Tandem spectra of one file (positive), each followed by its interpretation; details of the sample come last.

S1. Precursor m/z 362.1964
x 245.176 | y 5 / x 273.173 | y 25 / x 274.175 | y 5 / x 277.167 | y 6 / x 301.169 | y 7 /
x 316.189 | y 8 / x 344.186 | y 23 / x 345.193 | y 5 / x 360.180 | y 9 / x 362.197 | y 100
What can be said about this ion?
Tentative composition C20H28NO5+. Retention 3.2 min.

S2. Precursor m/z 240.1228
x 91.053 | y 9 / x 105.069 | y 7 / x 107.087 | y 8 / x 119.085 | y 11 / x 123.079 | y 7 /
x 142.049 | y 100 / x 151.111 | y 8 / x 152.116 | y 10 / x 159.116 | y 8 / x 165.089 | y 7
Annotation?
[M+H]+ of C12H17NO4, probably Dihydroisoflavipucine, Cc1cc2c(c(=O)[nH]1)OC(C(O)CC(C)C)O2. Estimated probability 0.83. Retention 3.2 min.
Assigned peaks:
  m/z 91.053 C7H7+
  m/z 105.069 C8H9+
  m/z 119.085 C9H11+
  m/z 123.079 C8H11O+
  m/z 142.049 C6H8NO3+ loss of C6H10O
  m/z 151.111 C10H15O+ loss of C2H3NO3
Ranked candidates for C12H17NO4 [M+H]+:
  Dihydroisoflavipucine, Cc1cc2c(c(=O)[nH]1)OC(C(O)CC(C)C)O2 0.83
  other 0.17

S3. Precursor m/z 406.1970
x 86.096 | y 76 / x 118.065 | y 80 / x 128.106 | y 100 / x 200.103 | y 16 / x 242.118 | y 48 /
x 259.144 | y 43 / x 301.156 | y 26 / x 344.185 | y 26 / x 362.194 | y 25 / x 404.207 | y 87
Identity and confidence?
Low-mass fragments fit 118.065 C8H8N+, 86.096 C5H12N+. No confident formula. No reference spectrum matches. Retention 3.3 min.

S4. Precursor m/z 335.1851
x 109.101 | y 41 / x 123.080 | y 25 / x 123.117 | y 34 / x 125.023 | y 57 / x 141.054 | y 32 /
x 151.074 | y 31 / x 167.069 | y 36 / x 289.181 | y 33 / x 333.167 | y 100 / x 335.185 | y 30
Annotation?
Likely formula C19H26O5 ([M+H]+, ion C19H27O5+). Estimated probability 0.72. Retention 3.3 min.
Assigned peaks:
  m/z 109.101 C8H13+
  m/z 123.080 C8H11O+
  m/z 125.023 C6H5O3+
  m/z 141.054 C7H9O3+
  m/z 151.074 C9H11O2+
  m/z 167.069 C9H11O3+
  m/z 335.185 C19H27O5+ precursor

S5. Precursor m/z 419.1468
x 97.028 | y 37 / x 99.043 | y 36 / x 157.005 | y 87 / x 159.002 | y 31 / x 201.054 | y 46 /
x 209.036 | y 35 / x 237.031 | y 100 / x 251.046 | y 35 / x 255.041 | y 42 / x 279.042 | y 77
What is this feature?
Low-mass fragments fit 97.028 C5H5O2+. No confident formula. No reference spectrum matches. Retention 3.3 min.

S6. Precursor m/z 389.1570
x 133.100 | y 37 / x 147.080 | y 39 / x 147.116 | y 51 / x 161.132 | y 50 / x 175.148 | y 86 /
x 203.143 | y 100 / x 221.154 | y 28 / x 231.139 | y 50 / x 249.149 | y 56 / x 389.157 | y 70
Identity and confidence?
Tentative composition C19H26NaO7+. Estimated probability 0.90. Retention 3.4 min.
Assigned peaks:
  m/z 133.100 C10H13+
  m/z 147.080 C10H11O+
  m/z 147.116 C11H15+
  m/z 161.132 C12H17+
  m/z 203.143 C14H19O+
  m/z 221.154 C14H21O2+
  m/z 389.157 C19H26NaO7+ precursor

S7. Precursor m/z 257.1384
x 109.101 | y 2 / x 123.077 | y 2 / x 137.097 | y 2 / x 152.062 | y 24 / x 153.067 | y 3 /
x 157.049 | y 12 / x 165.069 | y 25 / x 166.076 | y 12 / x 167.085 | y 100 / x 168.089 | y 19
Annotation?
Likely formula C13H20O5 ([M+H]+, ion C13H21O5+). A better scan would help confirm this. Estimated probability 0.90. Retention 3.4 min.
Assigned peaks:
  m/z 152.062 C12H8+•
  m/z 157.049 C7H9O4+
  m/z 166.076 C13H10+•
  m/z 167.085 C13H11+ loss of H10O5
Ranked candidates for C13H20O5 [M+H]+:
  Nodulisporipyrone B, CCCCCC(O)C(O)c1cc(OC)cc(=O)o1 0.41
  Xylapyrone B, COc1cc(C(O)CCCCC(C)O)oc(=O)c1 0.12
  other 0.47

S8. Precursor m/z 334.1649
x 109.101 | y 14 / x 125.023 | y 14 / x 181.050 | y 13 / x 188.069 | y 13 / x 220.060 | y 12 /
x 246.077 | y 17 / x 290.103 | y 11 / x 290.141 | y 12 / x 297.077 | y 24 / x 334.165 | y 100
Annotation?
Tentative composition C18H24NO5+. Retention 3.4 min.

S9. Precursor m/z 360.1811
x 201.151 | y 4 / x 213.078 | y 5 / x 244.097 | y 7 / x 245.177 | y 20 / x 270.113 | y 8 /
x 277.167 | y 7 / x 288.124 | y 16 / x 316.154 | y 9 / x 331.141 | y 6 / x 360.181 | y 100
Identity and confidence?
No confident formula. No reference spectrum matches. Retention 3.4 min.

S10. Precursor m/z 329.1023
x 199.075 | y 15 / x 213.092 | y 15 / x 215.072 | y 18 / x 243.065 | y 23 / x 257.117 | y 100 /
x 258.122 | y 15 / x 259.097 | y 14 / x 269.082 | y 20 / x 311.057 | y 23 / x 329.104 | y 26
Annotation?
No confident formula. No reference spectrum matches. Retention 3.4 min.

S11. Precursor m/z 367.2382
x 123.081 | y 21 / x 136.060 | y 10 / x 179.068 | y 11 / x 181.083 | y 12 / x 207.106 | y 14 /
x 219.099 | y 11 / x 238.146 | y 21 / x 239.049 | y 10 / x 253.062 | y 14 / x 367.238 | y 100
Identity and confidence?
[M+H]+ of C23H30N2O2; a weak lead is Fumigaclavine C, C=CC(C)(C)c1[nH]c2cccc3c2c1CC1C3C(OC(C)=O)C(C)CN1C or something close to it. Retention 3.5 min.

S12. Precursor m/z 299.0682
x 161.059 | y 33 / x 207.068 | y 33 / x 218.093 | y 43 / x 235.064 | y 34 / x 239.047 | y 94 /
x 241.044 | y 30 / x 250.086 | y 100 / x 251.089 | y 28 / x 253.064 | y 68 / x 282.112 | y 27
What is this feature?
No confident formula. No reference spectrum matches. Retention 3.5 min.

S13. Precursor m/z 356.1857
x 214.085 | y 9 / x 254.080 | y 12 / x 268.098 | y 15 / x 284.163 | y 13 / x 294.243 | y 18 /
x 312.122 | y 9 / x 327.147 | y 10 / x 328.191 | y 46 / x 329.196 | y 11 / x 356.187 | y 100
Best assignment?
No confident formula. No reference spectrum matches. Retention 3.5 min.

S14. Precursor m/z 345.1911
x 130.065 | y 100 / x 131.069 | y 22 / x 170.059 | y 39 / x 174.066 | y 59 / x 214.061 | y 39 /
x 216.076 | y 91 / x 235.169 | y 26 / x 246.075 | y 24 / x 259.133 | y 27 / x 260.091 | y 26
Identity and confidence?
Ion formula C17H29O7+; adduct and structure open. A better scan would help confirm this. Some main peaks are unassigned, so the spectrum may be mixed. Retention 3.6 min.

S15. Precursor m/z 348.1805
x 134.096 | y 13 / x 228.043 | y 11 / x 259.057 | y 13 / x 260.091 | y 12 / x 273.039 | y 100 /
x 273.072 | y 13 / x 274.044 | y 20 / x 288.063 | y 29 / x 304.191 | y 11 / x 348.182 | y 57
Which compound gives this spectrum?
Mass differences fit CO2 to 304.191. Low-mass fragments fit 134.096 C9H12N+. No confident formula. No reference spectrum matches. Retention 3.6 min.

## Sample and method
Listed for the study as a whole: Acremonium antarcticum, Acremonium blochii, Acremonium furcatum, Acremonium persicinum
Acquired on: impact HD
Preparation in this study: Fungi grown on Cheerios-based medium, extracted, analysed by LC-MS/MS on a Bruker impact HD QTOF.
Medium: Cheerios-based medium
Method: LC-MS/MS, Bruker impact HD
Project: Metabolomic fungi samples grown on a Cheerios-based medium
Keywords: Metabolomic, fungi, Microbes, Cheerios
